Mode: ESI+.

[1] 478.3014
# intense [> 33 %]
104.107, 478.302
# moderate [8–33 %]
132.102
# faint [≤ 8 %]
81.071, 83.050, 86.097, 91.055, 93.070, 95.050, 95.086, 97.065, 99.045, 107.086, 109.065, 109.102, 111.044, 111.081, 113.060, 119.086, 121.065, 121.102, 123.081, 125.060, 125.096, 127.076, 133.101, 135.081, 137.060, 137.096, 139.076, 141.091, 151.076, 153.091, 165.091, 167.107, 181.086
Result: Tentative composition C23H44NO9+. The call may need more than this one scan. Retention time: 7.0 min.
Peak formulas, by exact mass: 81.071 C6H9+; 93.070 C7H9+; 95.050 C6H7O+; 95.086 C7H11+; 97.065 C6H9O+; 99.045 C5H7O2+; 107.086 C8H11+; 109.065 C7H9O+; 111.044 C6H7O2+; 111.081 C7H11O+; 153.091 C9H13O2+; 478.302 C23H44NO9+ (precursor)

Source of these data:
Organism listed for the study: Lingulodinium
Acquired on: Q Exactive
Preparation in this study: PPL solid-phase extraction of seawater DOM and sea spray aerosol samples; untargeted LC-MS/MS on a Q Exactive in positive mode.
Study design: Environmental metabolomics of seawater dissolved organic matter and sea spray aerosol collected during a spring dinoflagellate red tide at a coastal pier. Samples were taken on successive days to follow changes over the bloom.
Material: sea spray aerosol (PPL extracted)
Method: positive mode
Setting: coastal pier, red tide bloom
Dataset: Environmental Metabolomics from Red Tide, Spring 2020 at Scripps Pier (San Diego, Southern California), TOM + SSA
